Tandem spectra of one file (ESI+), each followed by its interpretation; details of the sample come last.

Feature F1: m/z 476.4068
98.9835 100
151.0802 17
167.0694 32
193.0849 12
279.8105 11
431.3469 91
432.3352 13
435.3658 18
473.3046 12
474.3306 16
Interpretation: Best ion formula, uncertain: C30H54NO3+. This scan alone may not settle the call. Much of the strong signal is not assigned to this ion. RT 565 s.

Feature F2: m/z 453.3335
98.9819 3
187.0146 3
187.0376 29 C11H7O3+
188.0421 10
191.1478 2
205.0497 10
369.1191 3
423.3270 3 C29H43O2+ (loss of CH2O)
451.2242 4
453.3350 100 C30H45O3+ precursor
Interpretation: Best ion formula, uncertain: C30H45O3+. This scan alone may not settle the call. RT 566 s.
Chance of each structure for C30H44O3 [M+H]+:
- 0.16 Boldenone undecylenate, C=CCCCCCCCCC(=O)OC1CCC2C3CCC4=CC(=O)C=CC4(C)C3CCC12C
- 0.84 none of these

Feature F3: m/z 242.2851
83.0856 2 C6H11+
85.1002 11 C6H13+
242.2837 100 C16H36N+ precursor
Interpretation: Best ion formula, uncertain: C16H36N+. This scan alone may not settle the call. RT 568 s.

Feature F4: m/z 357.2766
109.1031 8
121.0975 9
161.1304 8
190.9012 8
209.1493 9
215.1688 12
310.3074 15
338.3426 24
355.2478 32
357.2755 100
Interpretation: Best ion formula, uncertain: C24H37O2+. This scan alone may not settle the call. RT 568 s.

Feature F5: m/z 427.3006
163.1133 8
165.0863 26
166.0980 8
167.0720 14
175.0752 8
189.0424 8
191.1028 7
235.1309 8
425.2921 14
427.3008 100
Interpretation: No formula scored well. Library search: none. RT 569 s.

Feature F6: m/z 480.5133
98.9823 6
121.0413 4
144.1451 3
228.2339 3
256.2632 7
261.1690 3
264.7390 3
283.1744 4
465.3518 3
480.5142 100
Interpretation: Best ion formula, uncertain: C32H66NO+. RT 570 s.

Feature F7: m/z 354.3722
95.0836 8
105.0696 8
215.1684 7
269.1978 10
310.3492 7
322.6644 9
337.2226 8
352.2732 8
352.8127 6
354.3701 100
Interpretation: Best ion formula, uncertain: C23H48NO+. This scan alone may not settle the call. RT 572 s.

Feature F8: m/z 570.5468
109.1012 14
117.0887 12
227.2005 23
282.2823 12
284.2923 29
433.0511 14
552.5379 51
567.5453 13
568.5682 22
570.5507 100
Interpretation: Fragments with one fitting formula: 109.1012 C8H13+. No formula scored well. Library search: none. RT 574 s.

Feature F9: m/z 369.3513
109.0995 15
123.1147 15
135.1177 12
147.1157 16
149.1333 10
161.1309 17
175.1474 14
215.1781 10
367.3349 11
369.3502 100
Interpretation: Composition C27H45+; not identified further. RT 577 s.

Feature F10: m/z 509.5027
253.2627 7 C16H33N2+
254.2470 69 C16H32NO+
271.2775 17
281.2993 30
282.2783 95 C18H36NO+
299.3026 12
310.3102 11 C20H40NO+
507.2991 7
507.3334 9
509.5040 100 C32H65N2O2+ precursor
Interpretation: Best ion formula, uncertain: C32H65N2O2+. This scan alone may not settle the call. RT 580 s.
Chance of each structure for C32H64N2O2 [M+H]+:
- 0.11 N-[2-(tetradecanoylamino)ethyl]hexadecanamide, CCCCCCCCCCCCCCCC(=O)NCCNC(=O)CCCCCCCCCCCCC
- 0.03 N-[4-(tetradecanoylamino)butyl]tetradecanamide, CCCCCCCCCCCCCC(=O)NCCCCNC(=O)CCCCCCCCCCCCC
- 0.86 none of these

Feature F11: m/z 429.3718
163.1086 6
165.0899 55 C10H13O2+
166.0914 9
177.0907 9 C11H13O2+
189.1221 5
205.1228 25 C13H17O2+
219.1403 12
411.3576 6
427.3065 39
429.3745 100 C29H49O2+ precursor
Interpretation: Composition C29H49O2+; not identified further. This scan alone may not settle the call. RT 581 s.

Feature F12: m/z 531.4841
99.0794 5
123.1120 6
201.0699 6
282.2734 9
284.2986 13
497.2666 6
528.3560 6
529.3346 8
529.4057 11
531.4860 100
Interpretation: Best ion formula, uncertain: C32H64N2NaO2+. Another ion of the same compound would help confirm this. RT 581 s.

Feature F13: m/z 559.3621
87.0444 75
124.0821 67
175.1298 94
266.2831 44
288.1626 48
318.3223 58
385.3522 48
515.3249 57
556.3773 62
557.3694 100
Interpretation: Fragments with one fitting formula: 87.0444 C4H7O2+. No formula scored well. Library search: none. RT 584 s.

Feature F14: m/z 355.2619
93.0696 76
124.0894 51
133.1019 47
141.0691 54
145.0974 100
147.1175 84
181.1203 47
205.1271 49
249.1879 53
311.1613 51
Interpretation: Fragments with one fitting formula: 147.1175 C11H15+, 141.0691 C11H9+, 133.1019 C10H13+, 93.0696 C7H9+. No formula scored well. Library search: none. RT 587 s.

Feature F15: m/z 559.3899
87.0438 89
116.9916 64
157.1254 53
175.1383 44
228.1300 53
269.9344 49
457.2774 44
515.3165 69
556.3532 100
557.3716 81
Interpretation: Fragments with one fitting formula: 87.0438 C4H7O2+. No formula scored well. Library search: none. RT 587 s.

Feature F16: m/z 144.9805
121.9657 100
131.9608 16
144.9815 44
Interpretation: Reads as inorganic or metal-containing ion. RT 591 s.

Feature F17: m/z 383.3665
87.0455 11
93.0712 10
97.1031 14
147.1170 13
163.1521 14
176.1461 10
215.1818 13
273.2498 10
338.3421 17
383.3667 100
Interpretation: Best ion formula, uncertain: C28H47+. RT 594 s.

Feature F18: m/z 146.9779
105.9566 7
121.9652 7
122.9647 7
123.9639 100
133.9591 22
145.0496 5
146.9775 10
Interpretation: Reads as inorganic or metal-containing ion. RT 594 s.

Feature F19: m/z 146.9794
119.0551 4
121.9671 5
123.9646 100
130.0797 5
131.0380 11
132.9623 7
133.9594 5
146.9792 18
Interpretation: Reads as inorganic or metal-containing ion. RT 597 s.

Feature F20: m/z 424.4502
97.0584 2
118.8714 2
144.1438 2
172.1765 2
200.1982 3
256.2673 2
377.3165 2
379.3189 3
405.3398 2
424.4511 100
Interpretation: Best ion formula, uncertain: C28H58NO+. This scan alone may not settle the call. RT 597 s.

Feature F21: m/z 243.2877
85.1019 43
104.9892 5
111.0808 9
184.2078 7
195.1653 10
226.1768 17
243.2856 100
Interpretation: Best ion formula, uncertain: C16H36N+. What was isolated is the M+1 isotope of that ion. RT 600 s.

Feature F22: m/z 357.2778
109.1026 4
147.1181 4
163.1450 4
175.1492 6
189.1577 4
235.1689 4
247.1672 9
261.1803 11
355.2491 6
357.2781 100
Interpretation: Composition C24H37O2+; not identified further. RT 614 s.

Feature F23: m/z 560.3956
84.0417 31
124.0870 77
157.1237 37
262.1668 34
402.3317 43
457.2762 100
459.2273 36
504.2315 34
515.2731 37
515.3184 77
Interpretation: No formula scored well. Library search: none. RT 615 s.

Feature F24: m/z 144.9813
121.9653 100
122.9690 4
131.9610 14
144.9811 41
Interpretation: Reads as inorganic or metal-containing ion. RT 617 s.

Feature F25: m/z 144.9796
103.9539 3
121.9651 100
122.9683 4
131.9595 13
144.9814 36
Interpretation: Reads as inorganic or metal-containing ion. RT 618 s.

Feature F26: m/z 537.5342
281.2962 9 C18H37N2+
282.2793 100 C18H36NO+
283.2817 19
299.2991 26
300.2841 7
313.8057 6
318.7941 10
535.3040 7
535.3502 7
537.5347 38 C34H69N2O2+ precursor
Interpretation: C34H69N2O2+; most likely C34H68N2O2 as [M+H]+. No structure assigned. Likely class: Fatty Acyls. RT 624 s.
Chance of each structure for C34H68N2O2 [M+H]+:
- 0.31 N-[2-(hexadecanoylamino)ethyl]hexadecanamide, CCCCCCCCCCCCCCCC(=O)NCCNC(=O)CCCCCCCCCCCCCCC
- 0.07 2-hexyl-N-[2-(2-hexyldecanoylamino)ethyl]decanamide, CCCCCCCCC(CCCCCC)C(=O)NCCNC(=O)C(CCCCCC)CCCCCCCC
- 0.62 none of these

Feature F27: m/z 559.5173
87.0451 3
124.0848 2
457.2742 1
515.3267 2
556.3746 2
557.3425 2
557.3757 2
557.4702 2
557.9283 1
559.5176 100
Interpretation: Best ion formula, uncertain: C34H68N2NaO2+. Another ion of the same compound would help confirm this. RT 625 s.

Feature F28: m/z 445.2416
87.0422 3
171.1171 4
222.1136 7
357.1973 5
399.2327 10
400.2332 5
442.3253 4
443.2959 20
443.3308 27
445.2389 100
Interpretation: Best ion formula, uncertain: C27H30FN4O+. This scan alone may not settle the call. RT 625 s.

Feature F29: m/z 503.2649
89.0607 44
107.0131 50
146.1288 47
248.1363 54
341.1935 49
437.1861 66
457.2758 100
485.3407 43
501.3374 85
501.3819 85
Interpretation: Best ion formula, uncertain: C26H40NaO8+. This scan alone may not settle the call. RT 626 s.

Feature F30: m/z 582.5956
173.8544 8
198.0441 9
229.0907 8
281.2999 8
282.2788 100 C18H36NO+
283.2831 16
299.3046 22 C18H39N2O+
537.5374 57 C34H69N2O2+ (loss of C2H7N)
538.5412 16
539.5383 9
Interpretation: [M+NH4]+ of C36H72N2O2; a weak lead is N-[2-(hexadecanoylamino)ethyl]octadecanamide, CCCCCCCCCCCCCCCCCC(=O)NCCNC(=O)CCCCCCCCCCCCCCC or something close to it. This scan alone may not settle the call. RT 627 s.
Chance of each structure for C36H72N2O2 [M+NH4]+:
- 0.58 N-[2-(hexadecanoylamino)ethyl]octadecanamide, CCCCCCCCCCCCCCCCCC(=O)NCCNC(=O)CCCCCCCCCCCCCCC
- 0.42 none of these

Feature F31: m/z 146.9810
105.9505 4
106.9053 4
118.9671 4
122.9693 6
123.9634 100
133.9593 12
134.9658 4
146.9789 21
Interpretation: Reads as inorganic or metal-containing ion. RT 630 s.

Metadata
Species: Homo sapiens
Mass spectrometer: maXis impact HD
Study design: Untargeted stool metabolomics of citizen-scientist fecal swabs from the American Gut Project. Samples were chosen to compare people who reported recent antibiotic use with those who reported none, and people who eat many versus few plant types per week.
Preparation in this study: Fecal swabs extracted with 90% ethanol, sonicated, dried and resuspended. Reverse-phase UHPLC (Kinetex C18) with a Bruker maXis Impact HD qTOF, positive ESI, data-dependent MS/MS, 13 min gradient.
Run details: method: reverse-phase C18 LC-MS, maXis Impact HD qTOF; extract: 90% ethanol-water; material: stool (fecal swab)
Title: American Gut Phase 1 - Metabolomics
